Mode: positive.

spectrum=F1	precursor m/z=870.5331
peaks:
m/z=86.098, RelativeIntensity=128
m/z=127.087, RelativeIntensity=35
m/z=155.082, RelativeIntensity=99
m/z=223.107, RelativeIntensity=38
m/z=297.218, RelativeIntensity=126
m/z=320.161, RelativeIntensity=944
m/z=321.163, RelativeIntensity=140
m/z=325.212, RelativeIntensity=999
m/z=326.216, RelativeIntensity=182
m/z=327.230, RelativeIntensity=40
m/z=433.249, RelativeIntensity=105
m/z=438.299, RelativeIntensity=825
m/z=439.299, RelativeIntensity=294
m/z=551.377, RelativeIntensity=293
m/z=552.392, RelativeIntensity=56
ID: Tentative composition C45H72N7O10+. Estimated probability 0.64. Eluted at 6.7 min.
Fragment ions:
  m/z 155.082 C7H11N2O2+
  m/z 297.218 C16H29N2O3+

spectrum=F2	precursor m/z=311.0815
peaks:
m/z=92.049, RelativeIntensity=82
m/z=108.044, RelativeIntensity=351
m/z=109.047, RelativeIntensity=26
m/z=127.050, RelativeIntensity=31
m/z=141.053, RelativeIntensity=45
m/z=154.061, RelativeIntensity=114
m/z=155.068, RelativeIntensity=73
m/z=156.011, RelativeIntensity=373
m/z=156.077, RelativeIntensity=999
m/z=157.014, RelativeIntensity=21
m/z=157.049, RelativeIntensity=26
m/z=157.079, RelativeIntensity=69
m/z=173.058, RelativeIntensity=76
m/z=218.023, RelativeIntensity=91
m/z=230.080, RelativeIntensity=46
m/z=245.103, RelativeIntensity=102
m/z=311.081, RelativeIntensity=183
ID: [M+H]+ of C12H14N4O4S, probably Sulfadimethoxine, COc1cc(NS(=O)(=O)c2ccc(N)cc2)nc(OC)n1. Class: Benzene and substituted derivatives. Estimated probability 0.79. Eluted at 4.3 min.
Structure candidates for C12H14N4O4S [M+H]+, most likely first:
  Sulfadimethoxine, COc1cc(NS(=O)(=O)c2ccc(N)cc2)nc(OC)n1 (0.79)
  sulphamoprine, COc1cc(OC)nc(NS(=O)(=O)c2ccc(N)cc2)n1 (0.09)
  Sulfadoxine, COc1ncnc(NS(=O)(=O)c2ccc(N)cc2)c1OC (0.05)
  something else (0.07)
Fragment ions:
  m/z 92.049 C6H6N+ from *c1ccc(N)cc1
  m/z 108.044 C6H6NO+
  m/z 154.061 C6H8N3O2+ from *Nc1cc(OC)nc(OC)n1
  m/z 156.011 C6H6NO2S+ from *S(=O)(=O)c1ccc(N)cc1
  m/z 156.077 C6H10N3O2+ from *Nc1cc(OC)nc(OC)n1
  m/z 218.023 C6H8N3O4S+ from *S(=O)(=O)Nc1cc(OC)nc(OC)n1
  m/z 245.103 C12H13N4O2+ (loss of H2O2S)
  m/z 311.081 precursor

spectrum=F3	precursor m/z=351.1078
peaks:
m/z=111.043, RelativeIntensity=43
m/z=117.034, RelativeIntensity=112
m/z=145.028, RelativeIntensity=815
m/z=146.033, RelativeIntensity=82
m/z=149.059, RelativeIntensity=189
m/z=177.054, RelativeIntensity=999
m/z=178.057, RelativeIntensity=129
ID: The ion is C17H19O8+. Class: Cinnamic acids and derivatives. Estimated probability 1.00. Eluted at 3.9 min.
Structure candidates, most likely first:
  3-O-Feruloylquinic acid, COc1cc(C=CC(=O)OC2CC(O)(C(=O)O)CC(O)C2O)ccc1O as [M+H-H2O]+ (0.30)
  3-Feruloyl-1,5-quinolactone, COc1cc(C=CC(=O)OC2CC3(O)CC(OC3=O)C2O)ccc1O as [M+H]+ (0.10)
  4-Feruloyl-1,5-quinolactone, COc1cc(C=CC(=O)OC2C(O)CC3(O)CC2OC3=O)ccc1O as [M+H]+ (0.08)
  4-Feruloylquinic acid, COc1cc(C=CC(=O)OC2C(O)CC(O)(C(=O)O)CC2O)ccc1O as [M+H-H2O]+ (0.07)
  COc1cc(C=CC(=O)OC2CC(C(=O)O)=CC(O)C2O)ccc1O as [M+H]+ (0.04)
  something else (0.41)
Fragment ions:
  m/z 111.043 C6H7O2+
  m/z 117.034 C8H5O+
  m/z 145.028 C9H5O2+
  m/z 149.059 C9H9O2+
  m/z 177.054 C10H9O3+ (loss of C7H10O5)

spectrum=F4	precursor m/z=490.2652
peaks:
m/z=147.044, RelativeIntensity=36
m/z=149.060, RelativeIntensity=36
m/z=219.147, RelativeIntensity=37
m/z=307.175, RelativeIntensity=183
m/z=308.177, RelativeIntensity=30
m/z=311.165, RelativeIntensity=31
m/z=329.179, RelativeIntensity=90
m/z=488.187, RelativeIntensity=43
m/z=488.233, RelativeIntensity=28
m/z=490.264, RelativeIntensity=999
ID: Tentative formulas, best first: C23H40NO10+ (81% of fragment height). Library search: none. Eluted at 4.5 min.

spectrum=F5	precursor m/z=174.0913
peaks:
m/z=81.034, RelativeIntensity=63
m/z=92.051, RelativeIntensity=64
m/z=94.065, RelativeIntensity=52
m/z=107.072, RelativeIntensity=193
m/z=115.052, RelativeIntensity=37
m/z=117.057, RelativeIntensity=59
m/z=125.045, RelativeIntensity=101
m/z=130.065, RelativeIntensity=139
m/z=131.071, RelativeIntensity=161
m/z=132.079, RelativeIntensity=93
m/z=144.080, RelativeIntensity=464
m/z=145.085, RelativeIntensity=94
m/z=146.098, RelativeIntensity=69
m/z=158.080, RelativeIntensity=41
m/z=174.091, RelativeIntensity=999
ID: Tentative composition C11H12NO+. This scan alone may not settle the call. Estimated probability 0.84. Eluted at 0.6 min.
Fragment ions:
  m/z 81.034 C5H5O+ (loss of C6H7N)
  m/z 94.065 C6H8N+ (loss of C5H4O)
  m/z 107.072 C7H9N+•
  m/z 117.057 C8H7N+•
  m/z 130.065 C9H8N+ (loss of C2H4O)
  m/z 144.080 C10H10N+ (loss of CH2O)
  m/z 174.091 precursor

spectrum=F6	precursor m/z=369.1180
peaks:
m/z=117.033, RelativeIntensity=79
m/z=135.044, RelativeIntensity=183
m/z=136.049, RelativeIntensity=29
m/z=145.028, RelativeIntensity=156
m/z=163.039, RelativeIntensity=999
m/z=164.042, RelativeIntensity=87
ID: Likely formula C17H20O9 ([M+H]+, ion C17H21O9+). Class: Cinnamic acids and derivatives. Estimated probability 0.99. Eluted at 3.0 min.
Structure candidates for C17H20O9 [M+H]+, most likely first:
  Methyl chlorogenate, COC(=O)C1(O)CC(O)C(O)C(OC(=O)C=Cc2ccc(O)c(O)c2)C1 (0.30)
  Methyl-4-O-caffeoylquinate, COC(=O)C1(O)CC(O)C(OC(=O)C=Cc2ccc(O)c(O)c2)C(O)C1 (0.11)
  3-O-caffeoyl-1-methylquinic acid, COC1(C(=O)O)CC(O)C(O)C(OC(=O)C=Cc2ccc(O)c(O)c2)C1 (0.07)
  COC1(C(=O)O)CC(O)C(OC(=O)C=Cc2ccc(O)c(O)c2)C(O)C1 (0.03)
  COC1(C(=O)O)CCC(OC(=O)C=Cc2ccc(O)c(O)c2)C(O)C1O (0.03)
  something else (0.46)
Fragment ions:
  m/z 117.033 C8H5O+
  m/z 135.044 C8H7O2+
  m/z 145.028 C9H5O2+
  m/z 163.039 C9H7O3+

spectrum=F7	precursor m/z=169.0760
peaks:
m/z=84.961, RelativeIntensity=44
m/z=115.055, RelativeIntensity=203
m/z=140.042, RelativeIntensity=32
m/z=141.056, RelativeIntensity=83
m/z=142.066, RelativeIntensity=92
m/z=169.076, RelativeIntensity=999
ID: Tentatively Norharman, c1ccc2c(c1)[nH]c1cnccc12 or a related isomer (C11H8N2, [M+H]+). Estimated probability 0.53. Eluted at 3.0 min.
Structure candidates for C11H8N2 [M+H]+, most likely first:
  Norharman, c1ccc2c(c1)[nH]c1cnccc12 (0.26)
  something else (0.74)
Fragment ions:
  m/z 115.055 C9H7+ (loss of C2H2N2)
  m/z 141.056 C10H7N+•
  m/z 142.066 C10H8N+ (loss of HCN)
  m/z 169.076 precursor

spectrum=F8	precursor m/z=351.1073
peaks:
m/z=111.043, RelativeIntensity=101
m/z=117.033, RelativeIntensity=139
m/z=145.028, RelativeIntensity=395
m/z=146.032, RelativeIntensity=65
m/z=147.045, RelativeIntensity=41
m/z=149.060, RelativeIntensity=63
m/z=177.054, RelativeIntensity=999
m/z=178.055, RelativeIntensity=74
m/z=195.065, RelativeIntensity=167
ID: The ion is C17H19O8+. Class: Cinnamic acids and derivatives. Estimated probability 1.00. Eluted at 3.6 min.
Structure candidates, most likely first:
  3-O-Feruloylquinic acid, COc1cc(C=CC(=O)OC2CC(O)(C(=O)O)CC(O)C2O)ccc1O as [M+H-H2O]+ (0.30)
  3-Feruloyl-1,5-quinolactone, COc1cc(C=CC(=O)OC2CC3(O)CC(OC3=O)C2O)ccc1O as [M+H]+ (0.10)
  4-Feruloyl-1,5-quinolactone, COc1cc(C=CC(=O)OC2C(O)CC3(O)CC2OC3=O)ccc1O as [M+H]+ (0.08)
  4-Feruloylquinic acid, COc1cc(C=CC(=O)OC2C(O)CC(O)(C(=O)O)CC2O)ccc1O as [M+H-H2O]+ (0.07)
  COc1cc(C=CC(=O)OC2CC(C(=O)O)=CC(O)C2O)ccc1O as [M+H]+ (0.04)
  something else (0.41)
Fragment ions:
  m/z 111.043 C6H7O2+
  m/z 117.033 C8H5O+
  m/z 145.028 C9H5O2+
  m/z 149.060 C9H9O2+
  m/z 177.054 C10H9O3+ (loss of C7H10O5)
  m/z 195.065 C10H11O4+ (loss of C7H8O4)

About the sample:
Source given for the study: food metagenome
Acquired on: maXis
Material: food and beverage
Method: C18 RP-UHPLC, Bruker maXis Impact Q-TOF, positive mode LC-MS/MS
Extract: ethanol
Title: Global Foodomics dataset 3500
Tags: food
